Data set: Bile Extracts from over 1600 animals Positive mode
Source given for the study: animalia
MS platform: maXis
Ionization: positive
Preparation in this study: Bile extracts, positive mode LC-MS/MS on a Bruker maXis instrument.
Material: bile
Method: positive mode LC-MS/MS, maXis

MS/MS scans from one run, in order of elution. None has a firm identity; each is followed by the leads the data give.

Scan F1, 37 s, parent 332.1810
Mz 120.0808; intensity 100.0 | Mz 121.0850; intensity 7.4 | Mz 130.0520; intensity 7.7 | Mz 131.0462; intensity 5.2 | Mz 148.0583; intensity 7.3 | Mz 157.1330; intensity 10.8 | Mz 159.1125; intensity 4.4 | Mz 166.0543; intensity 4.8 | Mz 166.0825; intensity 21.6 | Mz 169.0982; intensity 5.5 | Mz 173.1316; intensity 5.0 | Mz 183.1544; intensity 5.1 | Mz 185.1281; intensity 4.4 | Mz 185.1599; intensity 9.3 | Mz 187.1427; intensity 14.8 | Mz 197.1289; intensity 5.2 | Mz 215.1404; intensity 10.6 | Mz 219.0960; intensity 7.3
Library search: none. Ranked ion formulas (unconfirmed): C14H26N3O6+ 0.11. By mass alone: 120.0808 C8H10N+.

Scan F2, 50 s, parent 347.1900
Mz 102.0561; intensity 12.4; ann C4H8NO2+ | Mz 126.0516; intensity 10.6 | Mz 131.0813; intensity 81.0; ann C5H11N2O2+ | Mz 141.0946; intensity 16.0 | Mz 143.1201; intensity 11.8 | Mz 156.0968; intensity 28.9 | Mz 157.0971; intensity 9.8; ann C7H13N2O2+ | Mz 157.1353; intensity 32.9 | Mz 158.1342; intensity 8.6 | Mz 159.0752; intensity 24.9; ann C6H11N2O3+ | Mz 169.1362; intensity 8.1 | Mz 173.1278; intensity 26.4; ann C8H17N2O2+ | Mz 183.1084; intensity 19.0; ann C4H15N4O4+ | Mz 185.1576; intensity 12.7 | Mz 189.0896; intensity 16.8; ann C12H13O2+ | Mz 189.1271; intensity 30.0 | Mz 201.1235; intensity 100.0; ann C9H17N2O3+ | Mz 202.1292; intensity 13.0
Ion formula probably C14H27N4O6+. This spectrum alone may not be enough to confirm it.

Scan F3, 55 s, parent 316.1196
Mz 107.0854; intensity 14.0; ann C8H11+ | Mz 114.0669; intensity 21.3 | Mz 121.1023; intensity 28.5; ann C9H13+ | Mz 129.0676; intensity 16.2 | Mz 130.0733; intensity 13.8 | Mz 131.0845; intensity 13.9; ann C10H11+ | Mz 135.0792; intensity 15.5; ann C9H11O+ | Mz 135.1158; intensity 55.3; ann C10H15+ | Mz 136.1218; intensity 15.3 | Mz 141.0617; intensity 14.6 | Mz 145.1019; intensity 45.9; ann C11H13+ | Mz 149.0943; intensity 65.2; ann C10H13O+ | Mz 163.1117; intensity 100.0; ann C11H15O+ | Mz 164.1119; intensity 14.0 | Mz 173.0970; intensity 18.4 | Mz 191.1058; intensity 82.7; ann C12H15O2+ | Mz 192.1078; intensity 13.8 | Mz 201.1248; intensity 19.3
C14H22NO5S+; most likely C14H21NO5S as [M+H]+. No structure assigned.

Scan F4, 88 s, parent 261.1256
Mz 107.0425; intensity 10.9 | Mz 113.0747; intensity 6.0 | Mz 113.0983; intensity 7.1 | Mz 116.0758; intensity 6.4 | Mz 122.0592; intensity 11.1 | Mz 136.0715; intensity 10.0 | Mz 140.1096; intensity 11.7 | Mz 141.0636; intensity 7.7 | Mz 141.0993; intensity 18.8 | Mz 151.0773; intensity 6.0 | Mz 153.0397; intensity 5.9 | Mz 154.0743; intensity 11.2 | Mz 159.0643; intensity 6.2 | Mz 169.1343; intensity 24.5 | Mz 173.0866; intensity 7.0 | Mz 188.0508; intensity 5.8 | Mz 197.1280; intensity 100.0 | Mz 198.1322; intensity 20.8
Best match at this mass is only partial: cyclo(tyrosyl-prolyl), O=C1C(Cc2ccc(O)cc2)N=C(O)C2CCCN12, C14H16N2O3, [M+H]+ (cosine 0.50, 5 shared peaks). Ranked ion formulas (unconfirmed): C11H21N2O3S+ 0.19.

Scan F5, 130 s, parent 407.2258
Mz 120.0811; intensity 100.0; ann C8H10N+ | Mz 121.0789; intensity 7.6 | Mz 130.0497; intensity 51.3; ann C5H8NO3+ | Mz 131.0547; intensity 8.3 | Mz 131.0911; intensity 4.2; ann C4H11N4O+ | Mz 136.0584; intensity 5.9 | Mz 147.0758; intensity 46.4; ann C5H11N2O3+ | Mz 148.0777; intensity 7.3 | Mz 187.0751; intensity 4.1; ann C12H11O2+ | Mz 202.0879; intensity 4.1; ann C12H12NO2+ | Mz 215.1164; intensity 4.2; ann C13H15N2O+ | Mz 233.1647; intensity 28.1; ann C14H21N2O+ | Mz 234.1691; intensity 6.7 | Mz 235.1039; intensity 4.5; ann C7H15N4O5+ | Mz 243.1326; intensity 5.4; ann C11H19N2O4+ | Mz 251.1466; intensity 4.6 | Mz 260.1557; intensity 10.7 | Mz 261.1540; intensity 7.3; ann C10H21N4O4+
[M+H]+ of C20H30N4O5; a weak lead is Phe-Leu-Gln, CC(C)CC(NC(=O)C(N)Cc1ccccc1)C(=O)NC(CCC(N)=O)C(=O)O or something close to it. Likely class: Polypeptides.
Ranked candidates for C20H30N4O5 [M+H]+: Phe-Leu-Gln, CC(C)CC(NC(=O)C(N)Cc1ccccc1)C(=O)NC(CCC(N)=O)C(=O)O: 0.41 | Phe-Ile-Gln, CCC(C)C(NC(=O)C(N)Cc1ccccc1)C(=O)NC(CCC(N)=O)C(=O)O: 0.08 | none of these: 0.51

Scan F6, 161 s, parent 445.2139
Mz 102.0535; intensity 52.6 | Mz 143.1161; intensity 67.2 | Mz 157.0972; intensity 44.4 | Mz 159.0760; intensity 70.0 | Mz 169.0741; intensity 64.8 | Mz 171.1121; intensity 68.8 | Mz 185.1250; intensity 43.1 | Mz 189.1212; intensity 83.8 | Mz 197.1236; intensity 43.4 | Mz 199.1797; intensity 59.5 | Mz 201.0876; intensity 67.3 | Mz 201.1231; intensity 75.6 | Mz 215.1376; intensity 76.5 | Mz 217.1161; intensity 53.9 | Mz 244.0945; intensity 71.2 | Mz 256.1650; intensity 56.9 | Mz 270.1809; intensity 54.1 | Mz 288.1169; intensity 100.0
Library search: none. Ranked ion formulas (unconfirmed): C24H33N2O4S+ 0.13. By mass alone: 102.0535 C4H8NO2+.

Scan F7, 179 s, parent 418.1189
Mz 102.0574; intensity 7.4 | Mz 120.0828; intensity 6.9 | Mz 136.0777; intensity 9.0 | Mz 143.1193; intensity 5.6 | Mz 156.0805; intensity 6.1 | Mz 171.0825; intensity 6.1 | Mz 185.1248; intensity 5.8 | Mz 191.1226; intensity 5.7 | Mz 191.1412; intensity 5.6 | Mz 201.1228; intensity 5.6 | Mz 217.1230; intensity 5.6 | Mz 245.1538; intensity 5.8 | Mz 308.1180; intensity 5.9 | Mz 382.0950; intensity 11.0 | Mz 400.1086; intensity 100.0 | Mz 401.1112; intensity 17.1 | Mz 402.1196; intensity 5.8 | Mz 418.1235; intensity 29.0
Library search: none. No confident formula. Losses from the precursor: H2O to 400.1086, 2 H2O to 382.0950.

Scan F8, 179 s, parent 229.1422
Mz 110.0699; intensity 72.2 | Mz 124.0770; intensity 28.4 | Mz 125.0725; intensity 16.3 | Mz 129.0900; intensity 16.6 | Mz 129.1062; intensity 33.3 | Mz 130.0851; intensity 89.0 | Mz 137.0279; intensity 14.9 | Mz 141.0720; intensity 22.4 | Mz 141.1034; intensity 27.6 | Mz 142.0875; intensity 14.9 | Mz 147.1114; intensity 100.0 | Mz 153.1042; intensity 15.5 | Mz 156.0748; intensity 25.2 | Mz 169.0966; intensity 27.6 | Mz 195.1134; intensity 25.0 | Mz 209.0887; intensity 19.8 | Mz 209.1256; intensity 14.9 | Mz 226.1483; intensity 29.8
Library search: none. No confident formula.

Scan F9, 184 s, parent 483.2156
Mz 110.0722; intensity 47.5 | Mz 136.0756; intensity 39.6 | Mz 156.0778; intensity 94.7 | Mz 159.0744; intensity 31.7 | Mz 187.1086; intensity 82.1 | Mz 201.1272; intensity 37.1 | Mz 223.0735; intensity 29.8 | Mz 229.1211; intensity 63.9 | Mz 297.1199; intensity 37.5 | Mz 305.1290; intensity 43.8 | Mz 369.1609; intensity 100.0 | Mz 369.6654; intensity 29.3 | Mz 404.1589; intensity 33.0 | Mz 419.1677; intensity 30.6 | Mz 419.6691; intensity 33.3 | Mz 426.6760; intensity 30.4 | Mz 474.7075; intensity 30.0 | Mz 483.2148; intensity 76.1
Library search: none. No confident formula.

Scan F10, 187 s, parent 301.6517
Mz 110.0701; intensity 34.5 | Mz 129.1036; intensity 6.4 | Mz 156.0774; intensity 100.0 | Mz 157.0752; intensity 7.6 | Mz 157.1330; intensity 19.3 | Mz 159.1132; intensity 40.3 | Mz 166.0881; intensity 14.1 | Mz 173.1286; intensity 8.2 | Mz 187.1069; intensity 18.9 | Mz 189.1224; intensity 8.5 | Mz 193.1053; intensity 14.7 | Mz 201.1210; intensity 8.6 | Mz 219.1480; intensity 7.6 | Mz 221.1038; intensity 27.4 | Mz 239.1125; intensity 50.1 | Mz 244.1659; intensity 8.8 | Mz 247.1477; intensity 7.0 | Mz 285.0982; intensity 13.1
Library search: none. No confident formula.

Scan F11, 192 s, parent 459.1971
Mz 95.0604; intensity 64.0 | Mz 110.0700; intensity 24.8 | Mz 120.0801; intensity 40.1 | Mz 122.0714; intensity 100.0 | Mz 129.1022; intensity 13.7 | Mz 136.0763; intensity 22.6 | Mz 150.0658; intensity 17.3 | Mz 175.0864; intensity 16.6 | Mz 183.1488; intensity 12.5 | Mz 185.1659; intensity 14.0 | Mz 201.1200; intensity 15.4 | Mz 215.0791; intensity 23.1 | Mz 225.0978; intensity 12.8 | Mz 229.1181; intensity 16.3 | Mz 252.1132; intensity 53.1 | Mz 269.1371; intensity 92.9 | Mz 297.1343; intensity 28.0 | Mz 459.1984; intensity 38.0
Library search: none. Ranked ion formulas (unconfirmed): C21H27N6O6+ 0.74. The first would be C21H26N6O6 as [M+H]+. Assuming C21H27N6O6+: fragment formulas: 252.1132 C15H14N3O+, 225.0978 C9H13N4O3+, 185.1659 C10H21N2O+, 183.1488 C10H19N2O+, 175.0864 C10H11N2O+, 150.0658 C7H8N3O+, 136.0763 C8H10NO+, 129.1022 C6H13N2O+, 122.0714 C6H8N3+, 120.0801 C8H10N+, 110.0700 C5H8N3+, 95.0604 C5H7N2+.

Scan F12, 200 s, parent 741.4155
Mz 185.1628; intensity 16.5 | Mz 190.0815; intensity 13.2 | Mz 199.1068; intensity 30.8; ann C9H15N2O3+ | Mz 213.1603; intensity 14.9; ann C11H21N2O2+ | Mz 227.1022; intensity 100.0 | Mz 228.1086; intensity 12.4 | Mz 228.1328; intensity 11.2; ann C10H18N3O3+ | Mz 303.1647; intensity 27.2 | Mz 304.1631; intensity 9.4 | Mz 340.1834; intensity 63.6 | Mz 341.1864; intensity 7.5 | Mz 417.1579; intensity 9.7 | Mz 439.2553; intensity 8.0 | Mz 454.2299; intensity 14.7 | Mz 512.2346; intensity 13.6 | Mz 529.2601; intensity 93.2 | Mz 530.2594; intensity 37.2 | Mz 741.4159; intensity 9.9; ann precursor
C33H57N8O11+; most likely C33H56N8O11 as [M+H]+. No structure assigned. Likely class: Polypeptides.

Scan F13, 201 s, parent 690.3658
Mz 173.1283; intensity 10.4 | Mz 201.1228; intensity 100.0 | Mz 202.1267; intensity 9.5 | Mz 219.1331; intensity 15.9 | Mz 226.1168; intensity 14.9 | Mz 229.1176; intensity 99.5; ann C10H22KO3+ | Mz 230.1199; intensity 14.0 | Mz 240.1327; intensity 18.3; ann C11H23KNO2+ | Mz 244.1302; intensity 19.4 | Mz 328.1858; intensity 22.3; ann C15H31KNO4+ | Mz 345.1753; intensity 9.5; ann C13H29O10+ | Mz 355.1599; intensity 9.2; ann C14H27O10+ | Mz 385.2064; intensity 15.0; ann C16H33O10+ | Mz 444.2431; intensity 9.0; ann C18H38NO11+ | Mz 454.2274; intensity 21.0 | Mz 462.2551; intensity 8.5; ann C18H40NO12+ | Mz 472.2374; intensity 13.1 | Mz 567.3120; intensity 8.7; ann C25H52KO11+
Ion formula probably C28H61KNO15+. Another ion of the same compound would help confirm this.

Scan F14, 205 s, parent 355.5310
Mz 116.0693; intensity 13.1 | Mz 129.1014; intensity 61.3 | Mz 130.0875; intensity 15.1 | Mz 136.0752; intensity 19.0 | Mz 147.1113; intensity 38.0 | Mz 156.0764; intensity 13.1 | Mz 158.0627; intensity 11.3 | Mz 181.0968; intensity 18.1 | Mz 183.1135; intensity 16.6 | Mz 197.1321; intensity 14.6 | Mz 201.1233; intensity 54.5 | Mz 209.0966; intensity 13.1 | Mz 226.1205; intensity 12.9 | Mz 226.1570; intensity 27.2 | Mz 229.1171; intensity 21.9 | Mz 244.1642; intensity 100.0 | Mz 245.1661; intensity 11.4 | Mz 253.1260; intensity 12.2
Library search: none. No confident formula. By mass alone: 130.0875 C6H12NO2+, 116.0693 C5H10NO2+.

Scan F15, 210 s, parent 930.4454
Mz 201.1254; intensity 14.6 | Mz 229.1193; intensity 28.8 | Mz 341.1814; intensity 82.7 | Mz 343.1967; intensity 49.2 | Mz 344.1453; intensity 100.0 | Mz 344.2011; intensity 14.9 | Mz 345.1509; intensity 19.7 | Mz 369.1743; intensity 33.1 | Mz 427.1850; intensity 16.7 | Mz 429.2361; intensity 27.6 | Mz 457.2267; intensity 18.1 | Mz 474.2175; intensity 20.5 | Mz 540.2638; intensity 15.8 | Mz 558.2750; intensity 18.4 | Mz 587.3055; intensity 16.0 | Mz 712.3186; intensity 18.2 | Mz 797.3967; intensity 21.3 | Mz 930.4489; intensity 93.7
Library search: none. No confident formula.
